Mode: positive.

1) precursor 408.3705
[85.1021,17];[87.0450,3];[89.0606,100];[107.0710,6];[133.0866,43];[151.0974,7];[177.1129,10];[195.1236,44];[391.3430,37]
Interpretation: Tentatively 2-[2-[2-(2-tetradecoxyethoxy)ethoxy]ethoxy]ethanol, CCCCCCCCCCCCCCOCCOCCOCCOCCO or a related isomer (C22H46O5, [M+NH4]+). Class: Organooxygen compounds. Retention 9.6 min.
Peak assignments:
85.1021: C6H13+
107.0710: C4H11O3+
151.0974: C6H15O4+
195.1236: C8H19O5+
391.3430: C22H47O5+ (NH3 lost)
Possible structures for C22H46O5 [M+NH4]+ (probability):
2-[2-[2-(2-tetradecoxyethoxy)ethoxy]ethoxy]ethanol, CCCCCCCCCCCCCCOCCOCCOCCOCCO, p=0.48
other, p=0.52

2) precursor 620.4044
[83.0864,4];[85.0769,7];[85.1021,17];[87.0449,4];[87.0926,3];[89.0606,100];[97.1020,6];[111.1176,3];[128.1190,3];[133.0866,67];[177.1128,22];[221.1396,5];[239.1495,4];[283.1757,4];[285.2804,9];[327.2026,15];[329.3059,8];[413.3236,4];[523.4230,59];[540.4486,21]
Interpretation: [M+NH4]+ of C28H58O11S; probably CCCCCCCCCCCCCCOCCOCCOCCOCCOCCOCCOCCOS(=O)(=O)O or a near isomer. Class: Organic sulfuric acids and derivatives. Retention 9.6 min.
Peak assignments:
83.0864: C6H11+
85.1021: C6H13+
89.0606: C4H9O2+
97.1020: C7H13+
133.0866: C6H13O3+
177.1128: C8H17O4+
221.1396: C10H21O5+
283.1757: C12H27O7+
285.2804: C18H37O2+
327.2026: C14H31O8+
329.3059: C20H41O3+
523.4230: C28H59O8+ (H3NO3S lost)
Possible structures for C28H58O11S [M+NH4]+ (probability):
CCCCCCCCCCCCCCOCCOCCOCCOCCOCCOCCOCCOS(=O)(=O)O, p=0.72
other, p=0.28

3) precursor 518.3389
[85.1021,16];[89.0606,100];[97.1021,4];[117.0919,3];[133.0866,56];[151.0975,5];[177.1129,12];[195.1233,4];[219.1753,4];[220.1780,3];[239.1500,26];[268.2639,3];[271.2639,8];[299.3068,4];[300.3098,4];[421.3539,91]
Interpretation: [M+NH4]+ of C23H48O9S; probably CCCCCCCCCCCCCOCCOCCOCCOCCOCCOS(=O)(=O)O or a near isomer. Class: Organic sulfuric acids and derivatives. Retention 9.6 min.
Peak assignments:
85.1021: C6H13+
89.0606: C4H9O2+
133.0866: C6H13O3+
151.0975: C6H15O4+
177.1129: C8H17O4+
195.1233: C8H19O5+
219.1753: C15H23O+
239.1500: C10H23O6+
271.2639: C17H35O2+
421.3539: C23H49O6+ (H3NO3S lost)
Possible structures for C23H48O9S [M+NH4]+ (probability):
CCCCCCCCCCCCCOCCOCCOCCOCCOCCOS(=O)(=O)O, p=0.70
other, p=0.30

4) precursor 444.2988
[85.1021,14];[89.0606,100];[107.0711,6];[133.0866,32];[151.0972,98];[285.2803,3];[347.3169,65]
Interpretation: [M+NH4]+ of C20H42O7S; probably 2-[2-(2-tetradecoxyethoxy)ethoxy]ethyl hydrogen sulfate, CCCCCCCCCCCCCCOCCOCCOCCOS(=O)(=O)O or a near isomer. Class: Organic sulfuric acids and derivatives. Retention 9.6 min.
Peak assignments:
85.1021: C6H13+
89.0606: C4H9O2+
107.0711: C4H11O3+
133.0866: C6H13O3+
151.0972: C6H15O4+
347.3169: C20H43O4+ (H3NO3S lost)
Possible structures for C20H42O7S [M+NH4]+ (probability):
2-[2-(2-tetradecoxyethoxy)ethoxy]ethyl hydrogen sulfate, CCCCCCCCCCCCCCOCCOCCOCCOS(=O)(=O)O, p=0.72
other, p=0.28

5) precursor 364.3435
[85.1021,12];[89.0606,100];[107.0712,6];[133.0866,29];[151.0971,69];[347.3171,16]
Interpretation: Tentatively 2-[2-(2-tetradecoxyethoxy)ethoxy]ethanol, CCCCCCCCCCCCCCOCCOCCOCCO or a related isomer (C20H42O4, [M+NH4]+). Class: Organooxygen compounds. Retention 9.6 min.
Peak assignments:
85.1021: C6H13+
107.0712: C4H11O3+
151.0971: C6H15O4+
347.3171: C20H43O4+ (NH3 lost)
Possible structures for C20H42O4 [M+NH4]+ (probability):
2-[2-(2-tetradecoxyethoxy)ethoxy]ethanol, CCCCCCCCCCCCCCOCCOCCOCCO, p=0.44
other, p=0.56

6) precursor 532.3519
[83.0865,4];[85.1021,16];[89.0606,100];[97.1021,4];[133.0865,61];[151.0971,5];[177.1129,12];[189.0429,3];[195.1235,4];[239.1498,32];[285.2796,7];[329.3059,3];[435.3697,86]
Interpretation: Tentatively CCCCCCCCCCCCCCOCCOCCOCCOCCOCCOS(=O)(=O)O or a related isomer (C24H50O9S, [M+NH4]+). Class: Organic sulfuric acids and derivatives. Retention 9.6 min.
Peak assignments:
85.1021: C6H13+
89.0606: C4H9O2+
133.0865: C6H13O3+
151.0971: C6H15O4+
177.1129: C8H17O4+
239.1498: C10H23O6+
285.2796: C18H37O2+
435.3697: C24H51O6+ (H3NO3S lost)
Possible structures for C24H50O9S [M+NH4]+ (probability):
CCCCCCCCCCCCCCOCCOCCOCCOCCOCCOS(=O)(=O)O, p=0.58
other, p=0.42

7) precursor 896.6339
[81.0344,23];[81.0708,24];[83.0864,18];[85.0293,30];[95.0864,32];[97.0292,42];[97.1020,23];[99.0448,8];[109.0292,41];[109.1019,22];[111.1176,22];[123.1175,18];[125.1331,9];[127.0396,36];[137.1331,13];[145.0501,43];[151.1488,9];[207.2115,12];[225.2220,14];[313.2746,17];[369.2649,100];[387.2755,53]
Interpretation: C46H90NO15+; most likely C46H86O15 as [M+NH4]+. No structure assigned. Retention 9.6 min.
Peak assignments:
81.0344: C5H5O+
81.0708: C6H9+
83.0864: C6H11+
85.0293: C4H5O2+
95.0864: C7H11+
97.0292: C5H5O2+
97.1020: C7H13+
99.0448: C5H7O2+
109.0292: C6H5O2+
109.1019: C8H13+
111.1176: C8H15+
123.1175: C9H15+
125.1331: C9H17+
127.0396: C6H7O3+
137.1331: C10H17+
145.0501: C6H9O4+
151.1488: C11H19+
207.2115: C15H27+
225.2220: C15H29O+
313.2746: C19H37O3+
369.2649: C21H37O5+
387.2755: C21H39O6+

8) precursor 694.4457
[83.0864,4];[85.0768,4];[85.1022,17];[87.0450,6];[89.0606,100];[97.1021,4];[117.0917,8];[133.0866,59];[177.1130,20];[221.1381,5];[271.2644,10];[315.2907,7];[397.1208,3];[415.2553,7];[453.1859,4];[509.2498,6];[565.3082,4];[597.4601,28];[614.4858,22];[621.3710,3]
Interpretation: Tentatively CCCCCCCCCCCCCOCCOCCOCCOCCOCCOCCOCCOCCOCCOS(=O)(=O)O or a related isomer (C31H64O13S, [M+NH4]+). Retention 9.6 min.
Peak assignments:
85.1022: C6H13+
87.0450: C4H7O2+
89.0606: C4H9O2+
117.0917: C6H13O2+
133.0866: C6H13O3+
177.1130: C8H17O4+
271.2644: C17H35O2+
315.2907: C19H39O3+
415.2553: C18H39O10+
597.4601: C31H65O10+ (H3NO3S lost)
Possible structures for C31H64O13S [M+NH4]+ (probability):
CCCCCCCCCCCCCOCCOCCOCCOCCOCCOCCOCCOCCOCCOS(=O)(=O)O, p=0.35
other, p=0.65

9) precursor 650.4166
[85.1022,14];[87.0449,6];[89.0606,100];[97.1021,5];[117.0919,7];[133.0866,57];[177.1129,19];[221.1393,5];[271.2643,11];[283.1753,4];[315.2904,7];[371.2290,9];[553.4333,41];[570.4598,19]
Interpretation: Tentatively CCCCCCCCCCCCCOCCOCCOCCOCCOCCOCCOCCOCCOS(=O)(=O)O or a related isomer (C29H60O12S, [M+NH4]+). Class: Organic sulfuric acids and derivatives. Retention 9.6 min.
Peak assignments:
85.1022: C6H13+
87.0449: C4H7O2+
89.0606: C4H9O2+
97.1021: C7H13+
117.0919: C6H13O2+
133.0866: C6H13O3+
177.1129: C8H17O4+
221.1393: C10H21O5+
271.2643: C17H35O2+
315.2904: C19H39O3+
371.2290: C16H35O9+
553.4333: C29H61O9+ (H3NO3S lost)
Possible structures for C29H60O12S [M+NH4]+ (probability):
CCCCCCCCCCCCCOCCOCCOCCOCCOCCOCCOCCOCCOS(=O)(=O)O, p=0.40
other, p=0.60

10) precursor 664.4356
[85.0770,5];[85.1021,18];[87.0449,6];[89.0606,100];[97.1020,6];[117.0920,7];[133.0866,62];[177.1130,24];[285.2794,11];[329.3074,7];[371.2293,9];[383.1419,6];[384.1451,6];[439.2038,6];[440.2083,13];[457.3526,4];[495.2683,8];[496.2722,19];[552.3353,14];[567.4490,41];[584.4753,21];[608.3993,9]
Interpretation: C30H66NO12S+; most likely C30H62O12S as [M+NH4]+. No structure assigned. Class: Organic sulfuric acids and derivatives. Retention 9.6 min.
Peak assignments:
85.1021: C6H13+
87.0449: C4H7O2+
89.0606: C4H9O2+
97.1020: C7H13+
117.0920: C6H13O2+
133.0866: C6H13O3+
177.1130: C8H17O4+
285.2794: C18H37O2+
329.3074: C20H41O3+
371.2293: C16H35O9+
567.4490: C30H63O9+ (H3NO3S lost)
Possible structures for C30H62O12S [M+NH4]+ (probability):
CCCCCCCCCCCCCCOCCOCCOCCOCCOCCOCCOCCOCCOS(=O)(=O)O, p=0.50
other, p=0.50

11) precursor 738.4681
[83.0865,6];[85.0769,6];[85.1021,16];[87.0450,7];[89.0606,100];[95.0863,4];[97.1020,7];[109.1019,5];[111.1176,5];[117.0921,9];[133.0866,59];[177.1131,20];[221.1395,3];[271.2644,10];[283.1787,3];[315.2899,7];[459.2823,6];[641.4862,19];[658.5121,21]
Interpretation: Tentatively CCCCCCCCCCCCCOCCOCCOCCOCCOCCOCCOCCOCCOCCOCCOS(=O)(=O)O or a related isomer (C33H68O14S, [M+NH4]+). Retention 9.6 min.
Peak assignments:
83.0865: C6H11+
85.1021: C6H13+
87.0450: C4H7O2+
89.0606: C4H9O2+
97.1020: C7H13+
109.1019: C8H13+
111.1176: C8H15+
117.0921: C6H13O2+
133.0866: C6H13O3+
177.1131: C8H17O4+
271.2644: C17H35O2+
315.2899: C19H39O3+
459.2823: C20H43O11+
641.4862: C33H69O11+ (H3NO3S lost)
Possible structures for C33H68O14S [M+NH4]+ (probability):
CCCCCCCCCCCCCOCCOCCOCCOCCOCCOCCOCCOCCOCCOCCOS(=O)(=O)O, p=0.34
other, p=0.66

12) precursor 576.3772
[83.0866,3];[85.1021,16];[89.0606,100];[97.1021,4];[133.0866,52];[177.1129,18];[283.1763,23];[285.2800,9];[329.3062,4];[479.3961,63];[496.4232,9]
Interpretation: Tentatively CCCCCCCCCCCCCCOCCOCCOCCOCCOCCOCCOS(=O)(=O)O or a related isomer (C26H54O10S, [M+NH4]+). Class: Organic sulfuric acids and derivatives. Retention 9.6 min.
Peak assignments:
85.1021: C6H13+
89.0606: C4H9O2+
133.0866: C6H13O3+
177.1129: C8H17O4+
283.1763: C12H27O7+
285.2800: C18H37O2+
479.3961: C26H55O7+ (H3NO3S lost)
Possible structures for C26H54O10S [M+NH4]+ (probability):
CCCCCCCCCCCCCCOCCOCCOCCOCCOCCOCCOS(=O)(=O)O, p=0.54
other, p=0.46

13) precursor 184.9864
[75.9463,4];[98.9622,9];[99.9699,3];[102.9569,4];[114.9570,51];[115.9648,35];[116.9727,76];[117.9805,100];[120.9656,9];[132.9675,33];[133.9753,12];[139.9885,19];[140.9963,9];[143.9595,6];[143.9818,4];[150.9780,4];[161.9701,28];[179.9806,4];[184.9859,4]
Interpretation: Reads as inorganic or metal-containing ion. Retention 9.6 min.

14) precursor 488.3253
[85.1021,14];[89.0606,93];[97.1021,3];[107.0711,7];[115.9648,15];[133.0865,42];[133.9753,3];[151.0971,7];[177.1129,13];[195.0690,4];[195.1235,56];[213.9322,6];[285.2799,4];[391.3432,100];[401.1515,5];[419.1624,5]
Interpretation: Tentatively CCCCCCCCCCCCCCOCCOCCOCCOCCOS(=O)(=O)O or a related isomer (C22H46O8S, [M+NH4]+). A better scan would help confirm this. Retention 9.6 min.
Peak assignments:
85.1021: C6H13+
89.0606: C4H9O2+
107.0711: C4H11O3+
133.0865: C6H13O3+
151.0971: C6H15O4+
177.1129: C8H17O4+
195.1235: C8H19O5+
285.2799: C18H37O2+
391.3432: C22H47O5+ (H3NO3S lost)
Possible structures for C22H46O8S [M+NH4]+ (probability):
CCCCCCCCCCCCCCOCCOCCOCCOCCOS(=O)(=O)O, p=0.53
other, p=0.47

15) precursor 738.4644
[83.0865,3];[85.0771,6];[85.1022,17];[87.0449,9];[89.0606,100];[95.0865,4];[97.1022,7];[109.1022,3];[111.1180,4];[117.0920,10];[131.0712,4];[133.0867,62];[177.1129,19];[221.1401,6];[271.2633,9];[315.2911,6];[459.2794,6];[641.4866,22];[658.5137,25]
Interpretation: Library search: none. Formula: undetermined. Low-mass fragments fit 133.0867 C6H13O3+, 117.0920 C6H13O2+, 97.1022 C7H13+, 89.0606 C4H9O2+, 87.0449 C4H7O2+, 85.1022 C6H13+, 85.0771 C4H9N2+. Retention 9.6 min.

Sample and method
The study covers: Epicoccum, Bacillus
Acquired on: Q Exactive
Preparation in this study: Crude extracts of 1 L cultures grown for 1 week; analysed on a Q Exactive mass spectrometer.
This injection: time: 1 week; material: crude extract of culture
Title: Florida Citrus Strains crude extracts - 02212020
